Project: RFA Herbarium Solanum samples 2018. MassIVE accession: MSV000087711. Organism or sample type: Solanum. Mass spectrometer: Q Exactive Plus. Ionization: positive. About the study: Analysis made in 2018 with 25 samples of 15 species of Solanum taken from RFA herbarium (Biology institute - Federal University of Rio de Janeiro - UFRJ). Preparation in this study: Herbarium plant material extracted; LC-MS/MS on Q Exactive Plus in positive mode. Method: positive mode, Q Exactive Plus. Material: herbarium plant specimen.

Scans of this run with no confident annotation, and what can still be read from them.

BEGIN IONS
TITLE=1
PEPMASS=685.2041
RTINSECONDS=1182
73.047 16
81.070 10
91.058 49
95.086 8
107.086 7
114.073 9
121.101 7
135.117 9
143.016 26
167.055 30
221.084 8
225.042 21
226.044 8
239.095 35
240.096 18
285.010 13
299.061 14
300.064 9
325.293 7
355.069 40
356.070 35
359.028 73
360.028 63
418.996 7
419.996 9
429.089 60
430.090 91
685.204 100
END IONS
Fragments with one fitting formula: 135.117 C10H15+, 121.101 C9H13+, 107.086 C8H11+, 95.086 C7H11+. No confident formula. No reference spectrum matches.

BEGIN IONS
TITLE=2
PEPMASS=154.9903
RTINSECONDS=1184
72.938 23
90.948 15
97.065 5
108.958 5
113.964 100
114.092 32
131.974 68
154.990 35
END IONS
Reads as inorganic or metal-containing ion.

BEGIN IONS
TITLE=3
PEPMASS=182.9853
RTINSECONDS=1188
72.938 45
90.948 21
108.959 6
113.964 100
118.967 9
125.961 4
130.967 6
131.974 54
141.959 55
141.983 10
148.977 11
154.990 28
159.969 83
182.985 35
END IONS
Reads as inorganic or metal-containing ion.

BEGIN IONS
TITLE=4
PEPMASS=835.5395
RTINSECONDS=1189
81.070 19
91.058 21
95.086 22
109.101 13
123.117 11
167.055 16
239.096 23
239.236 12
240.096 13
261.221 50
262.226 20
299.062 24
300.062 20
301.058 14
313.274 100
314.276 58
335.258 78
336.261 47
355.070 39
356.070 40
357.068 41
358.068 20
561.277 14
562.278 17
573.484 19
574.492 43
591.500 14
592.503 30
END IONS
Fragments with one fitting formula: 123.117 C9H15+, 109.101 C8H13+, 95.086 C7H11+, 81.070 C6H9+. No confident formula. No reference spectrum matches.

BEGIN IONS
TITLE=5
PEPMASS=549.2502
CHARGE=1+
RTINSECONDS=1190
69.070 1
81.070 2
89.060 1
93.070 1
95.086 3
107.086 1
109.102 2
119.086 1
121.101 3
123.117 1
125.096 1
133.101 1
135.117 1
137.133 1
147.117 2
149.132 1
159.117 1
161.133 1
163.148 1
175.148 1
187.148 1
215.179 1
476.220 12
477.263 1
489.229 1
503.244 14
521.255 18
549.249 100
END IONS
Precursor loses CO to 521.255, CH2O2 to 503.244. Fragments with one fitting formula: 163.148 C12H19+, 161.133 C12H17+, 159.117 C12H15+, 149.132 C11H17+, 147.117 C11H15+, 137.133 C10H17+, 135.117 C10H15+, 133.101 C10H13+, 125.096 C8H13O+, 123.117 C9H15+, 121.101 C9H13+, 119.086 C9H11+, 109.102 C8H13+, 107.086 C8H11+, 95.086 C7H11+, 93.070 C7H9+, 89.060 C4H9O2+, 81.070 C6H9+, 69.070 C5H9+. No confident formula. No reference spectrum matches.

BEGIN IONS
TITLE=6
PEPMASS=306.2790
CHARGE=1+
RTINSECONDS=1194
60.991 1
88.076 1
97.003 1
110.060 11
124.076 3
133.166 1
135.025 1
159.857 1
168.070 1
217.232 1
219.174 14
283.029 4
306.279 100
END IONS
Tentatively 4-(tetradecylamino)phenol, CCCCCCCCCCCCCCNc1ccc(O)cc1 or a related isomer (C20H35NO, [M+H]+). Likely class: Organonitrogen compounds.
Annotated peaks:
  88.076 = C4H10NO+
  110.060 = C6H8NO+
  124.076 = C7H10NO+
  219.174 = C15H23O+ (C5H13N lost)
  306.279 = C20H36NO+ (precursor)
Ranked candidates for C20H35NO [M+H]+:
  4-(tetradecylamino)phenol, CCCCCCCCCCCCCCNc1ccc(O)cc1: 0.56
  CCCCCCCCCCCCCNc1ccc(OC)cc1: 0.07
  4-(12-methyltridecylamino)phenol, CC(C)CCCCCCCCCCCNc1ccc(O)cc1: 0.03
  not listed: 0.34

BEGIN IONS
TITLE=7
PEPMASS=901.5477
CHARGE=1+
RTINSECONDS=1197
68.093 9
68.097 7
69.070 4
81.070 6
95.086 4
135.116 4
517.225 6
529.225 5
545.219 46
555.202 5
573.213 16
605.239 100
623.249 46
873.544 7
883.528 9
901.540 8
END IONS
Likely formula C55H72N4O7 ([M+H]+, ion C55H73N4O7+).
Annotated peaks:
  69.070 = C5H9+
  81.070 = C6H9+
  95.086 = C7H11+
  135.116 = C10H15+
  545.219 = C33H29N4O4+
  573.213 = C34H29N4O5+
  605.239 = C35H33N4O6+
  623.249 = C35H35N4O7+
  901.540 = C55H73N4O7+ (precursor)
Ranked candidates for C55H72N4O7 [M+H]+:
  C=Cc1c(C)c2cc3nc(c4c5[nH]c(cc6nc(cc1[nH]2)C(C=O)=C6CC)c(C)c5C(=O)C4(O)C(=O)OC)C(CCC(=O)OCC=C(C)CCCC(C)CCCC(C)CCCC(C)C)C3C: 0.30
  C=Cc1c(C)c2cc3nc(c4c5[nH]c(cc6nc(cc1[nH]2)C(C=O)=C6CC)c(C)c5C(=O)C4C(=O)OC)C(CCC(=O)OCC=C(C)CCCC(C)CCCC(C)CCCC(C)C)C3(C)O (in silico): 0.03
  not listed: 0.67

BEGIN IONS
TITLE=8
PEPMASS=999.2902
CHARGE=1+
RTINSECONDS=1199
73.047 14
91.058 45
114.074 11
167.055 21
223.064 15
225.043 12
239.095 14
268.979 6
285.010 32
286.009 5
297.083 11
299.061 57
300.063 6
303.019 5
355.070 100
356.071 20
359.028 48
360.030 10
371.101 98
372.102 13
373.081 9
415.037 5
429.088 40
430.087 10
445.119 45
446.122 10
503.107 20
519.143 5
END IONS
Reads as siloxane background ion.

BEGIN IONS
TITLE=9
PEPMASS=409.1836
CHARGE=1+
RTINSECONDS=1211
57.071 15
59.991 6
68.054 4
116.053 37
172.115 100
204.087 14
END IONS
Tentative composition C16H34KO9+. This ion alone may not settle the call. Much of the strong signal is not assigned to this ion.

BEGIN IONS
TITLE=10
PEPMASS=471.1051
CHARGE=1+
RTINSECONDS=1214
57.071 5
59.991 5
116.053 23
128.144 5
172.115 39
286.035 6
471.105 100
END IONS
Reads as aluminium adduct ion (AlC17H25O12Na+).

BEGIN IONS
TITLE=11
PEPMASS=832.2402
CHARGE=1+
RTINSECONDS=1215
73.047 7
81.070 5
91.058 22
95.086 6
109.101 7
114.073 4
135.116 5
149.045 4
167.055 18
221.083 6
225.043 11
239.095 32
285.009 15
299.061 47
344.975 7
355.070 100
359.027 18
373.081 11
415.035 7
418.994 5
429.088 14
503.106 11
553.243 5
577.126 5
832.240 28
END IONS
Reads as siloxane background ion.

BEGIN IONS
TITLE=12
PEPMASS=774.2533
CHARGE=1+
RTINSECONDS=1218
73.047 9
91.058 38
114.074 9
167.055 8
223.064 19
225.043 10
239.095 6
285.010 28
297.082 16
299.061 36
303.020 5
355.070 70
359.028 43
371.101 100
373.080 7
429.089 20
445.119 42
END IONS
Reads as siloxane background ion.

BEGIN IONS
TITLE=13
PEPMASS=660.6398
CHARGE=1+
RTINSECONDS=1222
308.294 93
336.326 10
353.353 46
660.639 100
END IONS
Likely formula C42H82N3O2 ([M]+, ion C42H82N3O2+).
Annotated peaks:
  308.294 = C20H38NO+
  336.326 = C22H42NO+
  353.353 = C22H45N2O+
  660.639 = C42H82N3O2+ (precursor)
Ranked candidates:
  dimethyl-bis[2-[[(Z)-octadec-9-enoyl]amino]ethyl]azanium, CCCCCCCCC=CCCCCCCCC(=O)NCC[N+](C)(C)CCNC(=O)CCCCCCCC=CCCCCCCCC as [M]+: 0.24
  CCCCCCCCC=CCCCCCCCC(=O)NCCN(CC)CCNC(=O)CCCCCCCC=CCCCCCCCC as [M+H]+: 0.05
  not listed: 0.71

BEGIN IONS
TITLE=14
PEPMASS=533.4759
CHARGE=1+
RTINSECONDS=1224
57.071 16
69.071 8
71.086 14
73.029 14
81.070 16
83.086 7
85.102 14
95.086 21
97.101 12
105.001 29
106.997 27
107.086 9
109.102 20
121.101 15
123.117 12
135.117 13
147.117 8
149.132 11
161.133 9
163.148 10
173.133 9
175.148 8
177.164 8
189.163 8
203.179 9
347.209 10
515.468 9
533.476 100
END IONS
Fragments with one fitting formula: 173.133 C13H17+, 163.148 C12H19+, 161.133 C12H17+, 149.132 C11H17+, 147.117 C11H15+, 135.117 C10H15+, 123.117 C9H15+, 121.101 C9H13+, 109.102 C8H13+, 107.086 C8H11+, 97.101 C7H13+, 95.086 C7H11+, 85.102 C6H13+, 83.086 C6H11+. No confident formula. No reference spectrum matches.

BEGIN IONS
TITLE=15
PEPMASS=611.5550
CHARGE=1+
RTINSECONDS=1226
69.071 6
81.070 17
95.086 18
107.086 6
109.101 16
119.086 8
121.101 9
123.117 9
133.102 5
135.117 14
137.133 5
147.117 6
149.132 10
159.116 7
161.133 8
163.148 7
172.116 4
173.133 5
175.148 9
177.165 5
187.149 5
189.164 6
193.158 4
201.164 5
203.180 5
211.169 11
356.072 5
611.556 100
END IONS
Ranked ion formulas (unconfirmed): C45H71+ 0.52. Under C45H71+: assigned ions: 203.180 C15H23+, 201.164 C15H21+, 189.164 C14H21+, 187.149 C14H19+, 177.165 C13H21+, 175.148 C13H19+, 173.133 C13H17+, 163.148 C12H19+, 161.133 C12H17+, 159.116 C12H15+, 149.132 C11H17+, 147.117 C11H15+, 137.133 C10H17+, 135.117 C10H15+, 133.102 C10H13+, 123.117 C9H15+, 121.101 C9H13+, 119.086 C9H11+, 109.101 C8H13+, 107.086 C8H11+, 95.086 C7H11+, 81.070 C6H9+, 69.071 C5H9+. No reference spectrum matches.

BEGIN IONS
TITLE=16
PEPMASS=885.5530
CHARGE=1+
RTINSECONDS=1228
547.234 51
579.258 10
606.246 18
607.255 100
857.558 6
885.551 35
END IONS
Tentatively Pheophytin-b, C=Cc1c(C)c2cc3nc(c4c5[nH]c(cc6nc(cc1[nH]2)C(C=O)=C6CC)c(C)c5C(=O)C4C(=O)OC)C(CCC(=O)OCC=C(C)CCCC(C)CCCC(C)CCCC(C)C)C3C or a related isomer (C55H72N4O6, [M+H]+).
Annotated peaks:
  547.234 = C33H31N4O4+
  607.255 = C35H35N4O6+
  857.558 = C54H73N4O5+ (CO lost)
  885.551 = C55H73N4O6+ (precursor)
Ranked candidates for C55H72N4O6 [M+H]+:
  Pheophytin-b, C=Cc1c(C)c2cc3nc(c4c5[nH]c(cc6nc(cc1[nH]2)C(C=O)=C6CC)c(C)c5C(=O)C4C(=O)OC)C(CCC(=O)OCC=C(C)CCCC(C)CCCC(C)CCCC(C)C)C3C: 0.66
  not listed: 0.34

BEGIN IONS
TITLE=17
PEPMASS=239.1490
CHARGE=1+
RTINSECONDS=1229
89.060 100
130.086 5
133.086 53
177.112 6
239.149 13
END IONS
Likely pentaethylene glycol, OCCOCCOCCOCCOCCO (C10H22O6, [M+H]+). Likely class: Organooxygen compounds.
Annotated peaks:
  89.060 = C4H9O2+
  133.086 = C6H13O3+
  177.112 = C8H17O4+ (C2H6O2 lost)
  239.149 = C10H23O6+ (precursor)
Ranked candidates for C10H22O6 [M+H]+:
  pentaethylene glycol, OCCOCCOCCOCCOCCO: 0.90
  not listed: 0.10

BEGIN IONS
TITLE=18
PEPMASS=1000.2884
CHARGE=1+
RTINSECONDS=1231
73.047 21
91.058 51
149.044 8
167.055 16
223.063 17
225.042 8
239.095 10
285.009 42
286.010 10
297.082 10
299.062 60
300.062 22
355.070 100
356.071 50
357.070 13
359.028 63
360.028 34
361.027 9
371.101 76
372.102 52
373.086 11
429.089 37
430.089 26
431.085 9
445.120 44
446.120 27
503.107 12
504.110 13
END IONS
Reads as siloxane background ion.

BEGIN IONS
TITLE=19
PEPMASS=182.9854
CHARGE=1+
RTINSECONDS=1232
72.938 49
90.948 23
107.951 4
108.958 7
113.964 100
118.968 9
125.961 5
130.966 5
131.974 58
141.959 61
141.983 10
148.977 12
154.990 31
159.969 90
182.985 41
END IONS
Reads as inorganic or metal-containing ion.
